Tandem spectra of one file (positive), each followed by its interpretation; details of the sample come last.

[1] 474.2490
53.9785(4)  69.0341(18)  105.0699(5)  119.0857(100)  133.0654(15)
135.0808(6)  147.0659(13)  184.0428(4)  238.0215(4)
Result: By mass alone: 135.0808 C9H11O+, 119.0857 C9H11+, 69.0341 C4H5O+. Formula: undetermined. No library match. RT 626 s.

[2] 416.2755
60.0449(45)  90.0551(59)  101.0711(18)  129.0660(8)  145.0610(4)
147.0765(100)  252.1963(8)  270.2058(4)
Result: Formula candidates: C20H38N3O6+, score 0.60. If right, neutral C20H37N3O6, [M+H]+. If C20H38N3O6+: peaks explained: 270.2058 C15H28NO3+, 252.1963 C15H26NO2+, 147.0765 C5H11N2O3+, 129.0660 C5H9N2O2+, 101.0711 C4H9N2O+, 90.0551 C3H8NO2+, 60.0449 C2H6NO+. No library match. RT 640 s.

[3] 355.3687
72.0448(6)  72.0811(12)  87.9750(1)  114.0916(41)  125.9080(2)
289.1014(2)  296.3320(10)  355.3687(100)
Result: [M+H]+ of C22H46N2O; probably CCCCCCCCCCCCCCCCNCCCCNC(C)=O or a near isomer. Likely class: Carboximidic acids and derivatives. (p = 0.81). RT 640 s.
Peaks: 72.0448 C3H6NO+; 72.0811 C4H10N+; 114.0916 C6H12NO+; 296.3320 C20H42N+ (loss of C2H5NO); 355.3687 precursor
Possible structures for C22H46N2O [M+H]+ (probability): 81% CCCCCCCCCCCCCCCCNCCCCNC(C)=O; 19% something else

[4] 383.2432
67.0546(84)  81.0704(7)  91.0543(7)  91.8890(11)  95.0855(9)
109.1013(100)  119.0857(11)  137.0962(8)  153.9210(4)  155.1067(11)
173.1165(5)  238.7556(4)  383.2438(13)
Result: C21H35O6+; most likely C21H34O6 as [M+H]+. No structure assigned. A better scan would help confirm this. (p = 0.75). RT 659 s.
Peaks: 67.0546 C5H7+; 81.0704 C6H9+; 91.0543 C7H7+; 95.0855 C7H11+; 109.1013 C8H13+; 119.0857 C9H11+; 137.0962 C9H13O+; 155.1067 C9H15O2+; 173.1165 C9H17O3+; 383.2438 precursor

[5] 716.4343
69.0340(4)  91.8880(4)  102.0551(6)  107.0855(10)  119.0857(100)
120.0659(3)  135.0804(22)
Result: By mass alone: 135.0804 C9H11O+, 119.0857 C9H11+, 107.0855 C8H11+, 102.0551 C4H8NO2+. Formula candidates: C38H63NNaO10+, score 0.29. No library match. RT 677 s.

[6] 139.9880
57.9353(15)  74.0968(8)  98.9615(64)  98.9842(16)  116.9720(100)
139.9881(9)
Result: Likely inorganic or metal-containing ion. (p = 0.80). RT 861 s.

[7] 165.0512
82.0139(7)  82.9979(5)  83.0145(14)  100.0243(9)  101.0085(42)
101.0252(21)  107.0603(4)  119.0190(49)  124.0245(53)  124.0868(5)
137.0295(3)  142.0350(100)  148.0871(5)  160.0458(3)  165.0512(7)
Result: Reads as magnesium adduct ion (MgC6H9N2O2+). (p = 0.80). RT 862 s.

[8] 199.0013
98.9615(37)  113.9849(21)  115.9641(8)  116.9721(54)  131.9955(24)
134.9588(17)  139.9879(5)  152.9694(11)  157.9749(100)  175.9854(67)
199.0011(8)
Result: Likely inorganic or metal-containing ion. (p = 0.80). RT 862 s.

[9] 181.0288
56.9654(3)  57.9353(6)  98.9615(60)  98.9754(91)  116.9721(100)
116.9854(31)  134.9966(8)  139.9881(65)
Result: Likely inorganic or metal-containing ion. (p = 0.80). RT 864 s.

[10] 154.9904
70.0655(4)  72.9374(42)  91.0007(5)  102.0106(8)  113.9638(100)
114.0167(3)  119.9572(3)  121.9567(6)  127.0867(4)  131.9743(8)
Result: Likely inorganic or metal-containing ion. (p = 0.80). RT 867 s.

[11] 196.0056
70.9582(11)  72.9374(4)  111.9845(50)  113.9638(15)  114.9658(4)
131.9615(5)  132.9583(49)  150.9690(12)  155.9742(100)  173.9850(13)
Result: Likely inorganic or metal-containing ion. (p = 0.80). RT 869 s.

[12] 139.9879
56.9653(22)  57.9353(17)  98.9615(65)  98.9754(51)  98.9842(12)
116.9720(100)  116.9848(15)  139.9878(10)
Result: Likely inorganic or metal-containing ion. (p = 0.80). RT 869 s.

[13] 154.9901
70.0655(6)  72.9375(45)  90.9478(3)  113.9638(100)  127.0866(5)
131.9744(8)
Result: Likely inorganic or metal-containing ion. (p = 0.80). RT 873 s.

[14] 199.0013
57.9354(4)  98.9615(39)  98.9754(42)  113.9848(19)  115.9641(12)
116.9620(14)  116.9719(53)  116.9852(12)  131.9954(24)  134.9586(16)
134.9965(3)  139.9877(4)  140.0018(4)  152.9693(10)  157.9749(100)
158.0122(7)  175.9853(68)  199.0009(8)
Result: Likely inorganic or metal-containing ion. (p = 0.80). RT 873 s.

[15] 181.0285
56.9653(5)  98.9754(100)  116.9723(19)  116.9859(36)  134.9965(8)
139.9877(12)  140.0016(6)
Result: Likely inorganic or metal-containing ion. (p = 0.80). RT 874 s.

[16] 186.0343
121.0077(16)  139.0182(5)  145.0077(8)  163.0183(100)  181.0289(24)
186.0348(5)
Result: Likely metal adduct ion. (p = 0.63). RT 874 s.

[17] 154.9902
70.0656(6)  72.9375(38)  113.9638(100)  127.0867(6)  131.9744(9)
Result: Likely inorganic or metal-containing ion. (p = 0.80). RT 878 s.

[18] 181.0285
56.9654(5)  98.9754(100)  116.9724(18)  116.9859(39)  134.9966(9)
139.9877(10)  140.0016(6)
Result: Likely inorganic or metal-containing ion. (p = 0.80). RT 879 s.

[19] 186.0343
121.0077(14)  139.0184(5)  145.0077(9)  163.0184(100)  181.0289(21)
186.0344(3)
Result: Likely metal adduct ion. (p = 0.63). RT 879 s.

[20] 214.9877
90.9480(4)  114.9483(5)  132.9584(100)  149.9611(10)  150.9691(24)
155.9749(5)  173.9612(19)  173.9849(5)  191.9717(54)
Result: Likely inorganic or metal-containing ion. (p = 0.80). RT 880 s.

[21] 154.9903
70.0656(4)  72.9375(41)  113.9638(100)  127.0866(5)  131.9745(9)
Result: Likely inorganic or metal-containing ion. (p = 0.80). RT 883 s.

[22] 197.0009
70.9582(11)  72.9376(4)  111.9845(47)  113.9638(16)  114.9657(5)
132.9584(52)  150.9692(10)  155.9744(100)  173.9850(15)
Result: Likely inorganic or metal-containing ion. (p = 0.80). RT 884 s.

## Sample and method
Source given for the study: 818|Bacteroides thetaiotaomicron
Mass spectrometer: Q Exactive
Method: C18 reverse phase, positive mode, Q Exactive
Medium: PSB
Extract: C18 SPE, methanol-water (1:1)
Time: 72 h
Treatment: Fries extract
Title: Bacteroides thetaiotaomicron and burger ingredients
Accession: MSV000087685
